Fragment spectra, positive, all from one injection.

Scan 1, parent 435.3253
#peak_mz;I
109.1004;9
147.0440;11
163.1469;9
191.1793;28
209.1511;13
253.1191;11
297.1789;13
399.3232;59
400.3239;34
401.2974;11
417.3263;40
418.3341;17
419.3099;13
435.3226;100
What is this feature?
Unknown. Retention 479 s.

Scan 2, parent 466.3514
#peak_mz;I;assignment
85.0643;43;C5H9O+
109.0996;19;C8H13+
121.1013;19;
213.1607;15;
237.1445;15;
249.1466;16;C15H21O3+
413.3002;34;C27H41O3+ (loss of 2 H2O + NH3)
415.3168;56;
430.3088;20;
431.3123;100;C27H43O4+ (loss of H2O + NH3)
432.3051;21;C26H42NO4+ (loss of CH6O)
449.3193;98;
450.3193;14;C26H44NO5+ (loss of CH4)
466.3463;41;C27H48NO5+ (precursor)
Best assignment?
Tentative composition C27H48NO5+. Retention 474 s.

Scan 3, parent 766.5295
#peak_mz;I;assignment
89.0580;18;C4H9O2+ (piece *CCOCCO)
109.1046;5;
121.0619;7;
131.0703;13;C6H11O3+
133.0855;44;
135.0766;7;
141.1264;5;C9H17O+
175.0968;8;C8H15O4+
177.1077;27;
247.2071;8;C17H27O+ (piece *CCOc1ccc(CCCCCCCCC)cc1)
291.2320;22;C19H31O2+ (piece *CCOCCOc1ccc(CCCCCCCCC)cc1)
335.2568;5;C21H35O3+ (piece *CCOCCOCCOc1ccc(CCCCCCCCC)cc1)
749.4915;20;
766.5277;100;C39H76NO13+ (precursor)
Best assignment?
[M+NH4]+ of C39H72O13, probably CCCCCCCCCc1ccc(OCCOCCOCCOCCOCCOCCOCCOCCOCCOCCOCCOCCO)cc1. Retention 481 s.
Possible structures for C39H72O13 [M+NH4]+ (probability): CCCCCCCCCc1ccc(OCCOCCOCCOCCOCCOCCOCCOCCOCCOCCOCCOCCO)cc1: 0.71 | not listed: 0.29

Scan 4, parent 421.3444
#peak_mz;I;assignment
109.1003;10;C8H13+
161.1303;7;
175.1469;7;C13H19+
177.1623;23;
187.1487;7;C14H19+
201.1634;10;C15H21+
203.1812;6;
345.2797;6;
385.3088;11;
387.2870;10;
403.2780;7;
403.3248;10;
404.2839;8;
421.3419;100;C30H45O+ (precursor)
Best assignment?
Tentative composition C30H45O+. May be an in-source fragment. Retention 481 s.

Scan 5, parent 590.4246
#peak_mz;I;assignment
85.0986;9;
89.0587;49;
121.0627;13;C8H9O+
133.0836;65;
165.0870;16;
177.1105;41;
221.1349;12;
247.2032;12;C17H27O+
291.2306;50;C19H31O2+
335.2558;13;
447.2525;19;
573.3973;91;C31H57O9+ (loss of NH3)
574.4000;18;
590.4217;100;C31H60NO9+ (precursor)
Identity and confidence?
Tentatively CCCCCCCCCc1ccc(OCCOCCOCCOCCOCCOCCOCCOCCO)cc1 or a related isomer (C31H56O9, [M+NH4]+). Retention 478 s.
Possible structures for C31H56O9 [M+NH4]+ (probability): CCCCCCC(C)(C)c1ccc(OCCOCCOCCOCCOCCOCCOCCOCCO)cc1: 0.19 | CCCCCCCCCc1ccc(OCCOCCOCCOCCOCCOCCOCCOCCO)cc1: 0.18 | not listed: 0.63

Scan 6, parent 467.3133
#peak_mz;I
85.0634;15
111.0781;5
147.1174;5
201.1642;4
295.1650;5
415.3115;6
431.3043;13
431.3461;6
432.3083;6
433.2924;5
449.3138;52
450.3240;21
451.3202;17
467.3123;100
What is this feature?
Tentative composition C30H43O4+. A better scan would help confirm this. Retention 482 s.

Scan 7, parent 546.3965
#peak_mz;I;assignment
89.0594;18;
109.1026;8;C8H13+
133.0836;40;
165.0895;16;C10H13O2+
177.1063;17;
201.1635;7;C15H21+
221.1364;6;
247.2036;17;C17H27O+
291.2290;20;C19H31O2+
403.2275;36;C20H35O8+
511.3419;12;
529.3715;86;C29H53O8+ (loss of NH3)
530.3795;22;
546.3951;100;C29H56NO8+ (precursor)
What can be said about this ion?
Tentatively CCCCCCCCCc1ccc(OCCOCCOCCOCCOCCOCCOCCO)cc1 (C29H52O8, [M+NH4]+). Retention 475 s.
Possible structures for C29H52O8 [M+NH4]+ (probability): CCCCCCCCCc1ccc(OCCOCCOCCOCCOCCOCCOCCO)cc1: 0.51 | CCCCCCCCCc1ccccc1OCCOCCOCCOCCOCCOCCOCCO: 0.04 | not listed: 0.45

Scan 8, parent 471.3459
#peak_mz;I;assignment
109.1011;8;C8H13+
205.1584;6;C14H21O+
233.1873;7;C16H25O+
399.2905;6;C26H39O3+ (loss of C4H8O)
419.3274;9;
435.3185;14;
436.3257;6;
437.3366;19;
453.3318;50;C30H45O3+ (loss of H2O)
454.3364;17;
455.3157;16;C29H43O4+ (loss of CH4)
455.3339;16;
455.3412;15;
471.3431;100;C30H47O4+ (precursor)
Best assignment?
Tentative composition C30H47O4+. Retention 478 s.

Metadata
Sample origin: Euphorbia platyclada
Acquired on: Maxis II q-TOF
Preparation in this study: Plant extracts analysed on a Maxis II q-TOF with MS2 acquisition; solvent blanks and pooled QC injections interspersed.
Dataset: Various plant parts
